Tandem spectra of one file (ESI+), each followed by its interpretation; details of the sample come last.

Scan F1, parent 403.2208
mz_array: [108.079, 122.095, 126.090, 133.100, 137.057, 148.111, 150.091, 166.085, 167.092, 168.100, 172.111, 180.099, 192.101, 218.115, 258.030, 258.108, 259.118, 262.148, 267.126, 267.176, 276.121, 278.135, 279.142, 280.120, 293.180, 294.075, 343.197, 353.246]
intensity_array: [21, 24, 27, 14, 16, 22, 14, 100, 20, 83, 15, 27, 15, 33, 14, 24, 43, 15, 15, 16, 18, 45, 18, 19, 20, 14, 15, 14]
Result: Neutral losses: C2H4O2 to 343.197. Low-mass fragments fit 133.100 C10H13+. No confident formula. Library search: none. Retention time: 335 s.

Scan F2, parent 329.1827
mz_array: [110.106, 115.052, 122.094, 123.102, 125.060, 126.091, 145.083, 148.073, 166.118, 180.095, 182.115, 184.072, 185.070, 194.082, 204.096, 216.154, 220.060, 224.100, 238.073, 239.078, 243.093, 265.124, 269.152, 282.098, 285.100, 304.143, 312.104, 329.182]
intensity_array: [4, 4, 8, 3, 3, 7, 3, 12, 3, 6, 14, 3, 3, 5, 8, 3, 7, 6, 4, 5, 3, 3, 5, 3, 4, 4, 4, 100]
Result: No confident formula. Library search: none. Retention time: 343 s.

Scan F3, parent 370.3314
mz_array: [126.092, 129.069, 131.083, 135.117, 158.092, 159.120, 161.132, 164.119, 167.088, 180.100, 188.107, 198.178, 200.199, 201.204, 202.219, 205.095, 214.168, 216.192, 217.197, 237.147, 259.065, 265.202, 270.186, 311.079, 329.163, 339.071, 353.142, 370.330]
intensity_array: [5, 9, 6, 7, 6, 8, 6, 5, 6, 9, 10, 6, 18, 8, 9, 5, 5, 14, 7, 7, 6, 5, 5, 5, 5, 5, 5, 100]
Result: Tentative composition C22H44NO3+. Retention time: 359 s.

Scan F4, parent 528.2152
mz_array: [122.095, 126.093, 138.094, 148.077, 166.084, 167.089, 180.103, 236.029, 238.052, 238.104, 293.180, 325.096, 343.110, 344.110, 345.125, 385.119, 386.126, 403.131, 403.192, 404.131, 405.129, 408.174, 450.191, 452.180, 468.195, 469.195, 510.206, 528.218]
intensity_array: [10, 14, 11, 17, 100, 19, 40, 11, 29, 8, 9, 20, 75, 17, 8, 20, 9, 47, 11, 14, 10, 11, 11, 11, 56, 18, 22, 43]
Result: Neutral losses: H2O to 510.206, C2H4O2 to 468.195. No confident formula. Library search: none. Retention time: 364 s.

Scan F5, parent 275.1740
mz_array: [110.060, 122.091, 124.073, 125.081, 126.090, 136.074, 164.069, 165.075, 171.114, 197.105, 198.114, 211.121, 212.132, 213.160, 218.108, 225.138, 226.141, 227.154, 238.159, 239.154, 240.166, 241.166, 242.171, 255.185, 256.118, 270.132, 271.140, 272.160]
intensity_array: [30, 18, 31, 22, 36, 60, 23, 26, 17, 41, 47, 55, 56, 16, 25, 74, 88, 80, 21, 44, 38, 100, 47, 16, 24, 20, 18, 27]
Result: Reads as calcium adduct ion (CaC13H28N2Na+). Estimated probability 0.65. Retention time: 362 s.

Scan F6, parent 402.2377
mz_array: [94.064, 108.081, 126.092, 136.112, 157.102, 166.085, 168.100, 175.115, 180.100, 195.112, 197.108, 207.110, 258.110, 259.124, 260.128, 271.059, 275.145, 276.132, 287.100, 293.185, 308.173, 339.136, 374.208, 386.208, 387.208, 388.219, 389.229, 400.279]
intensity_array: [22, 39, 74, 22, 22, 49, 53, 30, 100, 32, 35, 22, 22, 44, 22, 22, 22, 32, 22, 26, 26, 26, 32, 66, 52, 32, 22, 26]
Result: Low-mass fragments fit 136.112 C9H14N+, 126.092 C7H12NO+, 108.081 C7H10N+. No confident formula. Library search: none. Retention time: 337 s.

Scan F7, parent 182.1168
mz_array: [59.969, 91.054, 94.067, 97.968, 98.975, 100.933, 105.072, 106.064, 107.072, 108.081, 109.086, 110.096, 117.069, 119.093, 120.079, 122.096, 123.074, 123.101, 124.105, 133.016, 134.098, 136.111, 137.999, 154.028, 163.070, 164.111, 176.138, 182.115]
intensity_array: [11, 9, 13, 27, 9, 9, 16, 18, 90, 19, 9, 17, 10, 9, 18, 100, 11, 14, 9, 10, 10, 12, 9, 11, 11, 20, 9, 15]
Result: C10H16NO2+; most likely C10H15NO2 as [M+H]+. No structure assigned. Estimated probability 0.83. Retention time: 343 s.
Peak assignments: 91.054 = C7H7+ (loss of C3H9NO2) | 106.064 = C7H8N+ (loss of C3H8O2) | 108.081 = C7H10N+ (loss of C3H6O2) | 110.096 = C7H12N+ (loss of C3H4O2) | 117.069 = C9H9+ (loss of CH7NO2) | 120.079 = C8H10N+ (loss of C2H6O2) | 122.096 = C8H12N+ (loss of C2H4O2) | 136.111 = C9H14N+ (loss of CH2O2)

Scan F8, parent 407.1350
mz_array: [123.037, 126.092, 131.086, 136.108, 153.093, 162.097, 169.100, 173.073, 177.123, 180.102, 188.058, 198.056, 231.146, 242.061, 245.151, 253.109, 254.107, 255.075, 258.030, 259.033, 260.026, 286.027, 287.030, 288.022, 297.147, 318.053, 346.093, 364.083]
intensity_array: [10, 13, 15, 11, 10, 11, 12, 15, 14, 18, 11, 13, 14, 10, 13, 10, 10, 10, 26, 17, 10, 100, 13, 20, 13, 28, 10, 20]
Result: Tentative composition C20H24ClN2O5+. Class: Pyridines and derivatives. Estimated probability 0.75. Retention time: 328 s.
Peak assignments: 126.092 = C7H12NO+ | 131.086 = C10H11+ | 169.100 = C13H13+ | 173.073 = C9H14ClO+ | 177.123 = C7H17N2O3+ | 180.102 = C10H14NO2+ | 245.151 = C16H21O2+ | 253.109 = C13H18ClN2O+ | 258.030 = C14H9ClNO2+ | 259.033 = C12H7N2O5+ | 297.147 = C19H21O3+ | 318.053 = C16H13ClNO4+ (loss of C4H11NO)

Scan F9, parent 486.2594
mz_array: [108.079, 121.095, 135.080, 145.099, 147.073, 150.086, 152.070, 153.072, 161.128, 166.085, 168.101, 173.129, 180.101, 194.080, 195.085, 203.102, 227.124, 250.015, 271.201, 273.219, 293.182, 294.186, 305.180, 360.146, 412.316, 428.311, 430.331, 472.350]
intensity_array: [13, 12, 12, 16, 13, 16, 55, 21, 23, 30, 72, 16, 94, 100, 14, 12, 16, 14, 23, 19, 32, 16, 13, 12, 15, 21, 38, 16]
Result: Formula candidates: C26H36N3O6+ (75% of fragment height). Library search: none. Retention time: 362 s.

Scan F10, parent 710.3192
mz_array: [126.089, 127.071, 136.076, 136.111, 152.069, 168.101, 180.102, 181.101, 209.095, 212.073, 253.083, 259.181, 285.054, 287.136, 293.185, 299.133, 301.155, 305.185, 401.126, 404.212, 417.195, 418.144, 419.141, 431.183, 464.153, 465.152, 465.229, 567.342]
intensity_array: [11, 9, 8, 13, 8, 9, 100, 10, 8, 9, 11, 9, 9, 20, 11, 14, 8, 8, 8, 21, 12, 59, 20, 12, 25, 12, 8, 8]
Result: Low-mass fragments fit 136.111 C9H14N+, 136.076 C8H10NO+. No confident formula. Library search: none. Retention time: 380 s.

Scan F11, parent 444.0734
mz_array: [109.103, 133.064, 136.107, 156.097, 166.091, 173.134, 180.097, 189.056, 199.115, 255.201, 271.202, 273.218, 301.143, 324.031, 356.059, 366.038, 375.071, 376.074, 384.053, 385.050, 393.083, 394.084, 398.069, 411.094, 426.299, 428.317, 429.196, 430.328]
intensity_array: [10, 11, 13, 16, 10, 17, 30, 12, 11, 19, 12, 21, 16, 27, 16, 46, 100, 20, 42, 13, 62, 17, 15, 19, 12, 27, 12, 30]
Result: Neutral losses: CH2O2 to 398.069, C2H4O2 to 384.053. Formula candidates: C13H22N3O10S2+ (69% of fragment height). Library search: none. Retention time: 353 s.

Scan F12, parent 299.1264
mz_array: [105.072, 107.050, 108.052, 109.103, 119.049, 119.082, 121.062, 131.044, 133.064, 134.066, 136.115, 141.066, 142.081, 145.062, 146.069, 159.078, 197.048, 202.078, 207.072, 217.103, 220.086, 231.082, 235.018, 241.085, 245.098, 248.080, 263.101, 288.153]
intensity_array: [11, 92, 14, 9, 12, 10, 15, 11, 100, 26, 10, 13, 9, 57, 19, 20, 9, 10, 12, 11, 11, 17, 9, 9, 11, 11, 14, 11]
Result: Ion formula C18H19O4+; adduct and structure open. Retention time: 361 s.

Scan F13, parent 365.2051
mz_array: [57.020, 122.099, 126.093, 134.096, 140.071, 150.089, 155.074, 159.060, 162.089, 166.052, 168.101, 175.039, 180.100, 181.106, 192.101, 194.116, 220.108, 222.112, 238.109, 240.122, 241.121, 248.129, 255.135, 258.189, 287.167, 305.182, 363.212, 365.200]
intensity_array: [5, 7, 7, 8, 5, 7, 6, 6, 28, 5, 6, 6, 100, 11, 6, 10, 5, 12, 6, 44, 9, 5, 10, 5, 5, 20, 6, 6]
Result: Neutral losses: C2H4O2 to 305.182. Low-mass fragments fit 134.096 C9H12N+. No confident formula. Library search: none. Retention time: 326 s.

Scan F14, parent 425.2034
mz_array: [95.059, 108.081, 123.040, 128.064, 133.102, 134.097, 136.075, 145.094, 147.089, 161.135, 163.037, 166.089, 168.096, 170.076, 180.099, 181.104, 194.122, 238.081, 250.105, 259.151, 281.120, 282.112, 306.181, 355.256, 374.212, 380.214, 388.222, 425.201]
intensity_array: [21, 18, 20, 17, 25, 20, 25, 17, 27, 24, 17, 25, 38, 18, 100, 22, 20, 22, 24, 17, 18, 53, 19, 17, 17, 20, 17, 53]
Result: Low-mass fragments fit 134.097 C9H12N+, 133.102 C10H13+, 108.081 C7H10N+. No confident formula. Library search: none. Retention time: 349 s.

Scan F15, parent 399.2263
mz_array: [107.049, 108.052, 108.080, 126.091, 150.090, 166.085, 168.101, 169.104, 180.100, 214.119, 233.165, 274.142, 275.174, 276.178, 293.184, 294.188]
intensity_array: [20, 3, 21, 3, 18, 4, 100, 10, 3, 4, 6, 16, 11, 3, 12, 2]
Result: C23H31N2O4+; most likely C23H30N2O4 as [M+H]+. No structure assigned. Estimated probability 0.85. Retention time: 365 s.
Peak assignments: 107.049 = C7H7O+ | 108.080 = C7H10N+ | 150.090 = C9H12NO+ | 166.085 = C9H12NO2+ | 168.101 = C9H14NO2+ | 233.165 = C14H21N2O+ | 274.142 = C16H20NO3+ | 275.174 = C16H23N2O2+ | 293.184 = C16H25N2O3+

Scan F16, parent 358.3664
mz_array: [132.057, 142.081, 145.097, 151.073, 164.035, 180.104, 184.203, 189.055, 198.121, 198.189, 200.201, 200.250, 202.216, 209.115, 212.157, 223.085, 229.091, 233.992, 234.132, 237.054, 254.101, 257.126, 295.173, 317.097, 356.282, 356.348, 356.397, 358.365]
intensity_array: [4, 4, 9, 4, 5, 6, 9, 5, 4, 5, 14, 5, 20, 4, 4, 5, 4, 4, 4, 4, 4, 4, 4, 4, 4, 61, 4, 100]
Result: Tentative composition C22H48NO2+. Retention time: 356 s.

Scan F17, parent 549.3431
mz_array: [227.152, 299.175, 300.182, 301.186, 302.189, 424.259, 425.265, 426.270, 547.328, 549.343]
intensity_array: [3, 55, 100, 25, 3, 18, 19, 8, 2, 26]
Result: C32H45N4O4+; most likely C32H44N4O4 as [M+H]+. No structure assigned. This scan alone may not settle the call. Estimated probability 0.85. Retention time: 360 s.
Peak assignments: 299.175 = C18H23N2O2+ | 425.265 = C27H37O4+ | 549.343 = C32H45N4O4+ (precursor)

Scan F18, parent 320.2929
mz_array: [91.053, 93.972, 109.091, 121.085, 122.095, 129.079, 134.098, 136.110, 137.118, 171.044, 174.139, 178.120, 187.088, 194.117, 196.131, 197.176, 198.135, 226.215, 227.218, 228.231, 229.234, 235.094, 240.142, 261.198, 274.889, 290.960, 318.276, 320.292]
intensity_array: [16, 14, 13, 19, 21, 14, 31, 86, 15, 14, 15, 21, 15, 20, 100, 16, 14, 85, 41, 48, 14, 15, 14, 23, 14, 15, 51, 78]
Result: Tentative composition C21H38NO+. This scan alone may not settle the call. Much of the strong signal is not assigned to this ion. Retention time: 378 s.

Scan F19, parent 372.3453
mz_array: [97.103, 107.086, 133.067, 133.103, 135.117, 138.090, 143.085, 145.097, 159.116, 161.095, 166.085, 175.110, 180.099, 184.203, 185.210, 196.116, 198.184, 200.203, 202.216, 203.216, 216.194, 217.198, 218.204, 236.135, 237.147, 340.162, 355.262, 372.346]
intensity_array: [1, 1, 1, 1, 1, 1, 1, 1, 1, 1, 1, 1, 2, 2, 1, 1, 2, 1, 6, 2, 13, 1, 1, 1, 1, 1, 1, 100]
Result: Tentative composition C22H46NO3+. The call may need more than this one scan. Estimated probability 0.57. Retention time: 352 s.
Peak assignments: 107.086 = C8H11+ | 135.117 = C10H15+ | 138.090 = C8H12NO+ | 159.116 = C12H15+ | 198.184 = C12H24NO+ | 202.216 = C12H28NO+ | 216.194 = C12H26NO2+ | 372.346 = C22H46NO3+ (precursor)

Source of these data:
Listed for the study as a whole: Homo sapiens, Rattus norvegicus
Instrument: maXis
Preparation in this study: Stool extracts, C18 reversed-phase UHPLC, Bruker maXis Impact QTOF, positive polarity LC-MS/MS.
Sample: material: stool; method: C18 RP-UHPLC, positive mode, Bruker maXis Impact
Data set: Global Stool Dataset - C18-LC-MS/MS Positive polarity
Keywords: Stool
